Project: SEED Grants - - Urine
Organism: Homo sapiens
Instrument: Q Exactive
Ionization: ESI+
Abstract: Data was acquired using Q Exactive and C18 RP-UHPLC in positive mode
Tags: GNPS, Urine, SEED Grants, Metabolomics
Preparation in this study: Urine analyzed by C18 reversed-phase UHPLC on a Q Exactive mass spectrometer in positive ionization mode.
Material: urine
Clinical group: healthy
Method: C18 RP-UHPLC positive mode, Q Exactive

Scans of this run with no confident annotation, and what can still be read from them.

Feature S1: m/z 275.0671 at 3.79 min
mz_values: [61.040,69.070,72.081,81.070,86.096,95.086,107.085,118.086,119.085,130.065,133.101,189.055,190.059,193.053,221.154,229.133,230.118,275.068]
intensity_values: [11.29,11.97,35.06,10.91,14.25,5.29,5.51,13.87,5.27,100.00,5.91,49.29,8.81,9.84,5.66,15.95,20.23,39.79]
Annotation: Low-mass fragments fit 133.101 C10H13+, 130.065 C9H8N+, 119.085 C9H11+, 107.085 C8H11+, 95.086 C7H11+, 81.070 C6H9+, 72.081 C4H10N+, 69.070 C5H9+. Often a marker: 130.065 (indole methylene); isomers are possible. Formula: undetermined. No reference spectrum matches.

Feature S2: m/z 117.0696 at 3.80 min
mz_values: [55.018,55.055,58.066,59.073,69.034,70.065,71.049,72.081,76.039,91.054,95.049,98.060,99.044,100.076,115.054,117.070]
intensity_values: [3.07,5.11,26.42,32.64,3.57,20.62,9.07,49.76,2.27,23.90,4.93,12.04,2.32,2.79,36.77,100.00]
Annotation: Low-mass fragments fit 115.054 C9H7+, 91.054 C7H7+, 55.055 C4H7+. Often a marker: 91.054 (benzyl or tropylium); isomers are possible. Formula: undetermined. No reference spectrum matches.

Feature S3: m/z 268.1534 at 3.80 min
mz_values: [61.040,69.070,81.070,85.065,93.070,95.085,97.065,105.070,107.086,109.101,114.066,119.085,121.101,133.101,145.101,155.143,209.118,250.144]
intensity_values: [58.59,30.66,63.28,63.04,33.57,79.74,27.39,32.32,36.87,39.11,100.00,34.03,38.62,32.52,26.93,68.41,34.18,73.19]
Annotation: Ion formula probably C14H22NO4+. Estimated probability 0.72.
Peak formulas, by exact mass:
69.070 C5H9+
81.070 C6H9+
85.065 C5H9O+
93.070 C7H9+
95.085 C7H11+
97.065 C6H9O+
105.070 C8H9+
107.086 C8H11+
109.101 C8H13+
119.085 C9H11+
121.101 C9H13+
133.101 C10H13+
145.101 C11H13+
155.143 C10H19O+
209.118 C12H17O3+ loss of C2H5NO
250.144 C14H20NO3+ loss of H2O

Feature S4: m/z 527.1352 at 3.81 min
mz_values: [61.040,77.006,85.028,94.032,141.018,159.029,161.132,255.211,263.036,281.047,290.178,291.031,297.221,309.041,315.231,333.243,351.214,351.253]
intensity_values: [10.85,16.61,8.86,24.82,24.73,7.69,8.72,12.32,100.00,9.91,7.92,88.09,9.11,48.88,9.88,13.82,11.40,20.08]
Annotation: Candidate ion formulas, none certain: C19H31N2O11S2+ 0.55. Assuming C19H31N2O11S2+: assigned ions: 309.041 C6H17N2O8S2+, 291.031 C6H15N2O7S2+, 290.178 C14H28NO3S+, 255.211 C19H27+, 161.132 C12H17+, 141.018 C6H5O4+, 94.032 C2H8NOS+, 85.028 C4H5O2+, 77.006 C2H5OS+. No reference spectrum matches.

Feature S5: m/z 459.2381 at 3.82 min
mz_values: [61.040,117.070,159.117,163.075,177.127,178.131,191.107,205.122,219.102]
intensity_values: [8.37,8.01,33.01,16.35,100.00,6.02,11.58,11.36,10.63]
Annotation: Ion formula probably C26H35O7+. Estimated probability 0.51.
Peak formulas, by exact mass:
117.070 C9H9+
159.117 C12H15+
163.075 C10H11O2+
177.127 C12H17O+
191.107 C12H15O2+
205.122 C13H17O2+
219.102 C13H15O3+

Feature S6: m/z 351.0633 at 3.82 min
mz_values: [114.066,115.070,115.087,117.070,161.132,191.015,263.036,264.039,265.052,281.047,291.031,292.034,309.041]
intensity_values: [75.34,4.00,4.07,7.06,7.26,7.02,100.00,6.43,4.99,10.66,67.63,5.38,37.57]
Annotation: Low-mass fragments fit 117.070 C9H9+, 114.066 C4H8N3O+. Formula: undetermined. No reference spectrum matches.

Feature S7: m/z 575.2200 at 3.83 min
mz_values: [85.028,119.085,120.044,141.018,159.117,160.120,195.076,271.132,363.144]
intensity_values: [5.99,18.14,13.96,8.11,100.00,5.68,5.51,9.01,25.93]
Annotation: Low-mass fragments fit 159.117 C12H15+, 119.085 C9H11+, 85.028 C4H5O2+. Formula: undetermined. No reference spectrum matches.

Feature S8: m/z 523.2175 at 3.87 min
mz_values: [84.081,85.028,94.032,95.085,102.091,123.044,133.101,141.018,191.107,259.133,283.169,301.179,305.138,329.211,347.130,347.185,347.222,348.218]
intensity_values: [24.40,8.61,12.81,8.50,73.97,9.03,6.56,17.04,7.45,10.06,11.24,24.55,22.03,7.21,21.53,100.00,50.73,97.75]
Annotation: Precursor loses C6H8O6 to 347.185. Low-mass fragments fit 133.101 C10H13+, 102.091 C5H12NO+, 95.085 C7H11+, 85.028 C4H5O2+, 84.081 C5H10N+. Often a marker: 84.081 (lysine or pipecolate immonium); isomers are possible. Formula: undetermined. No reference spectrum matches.
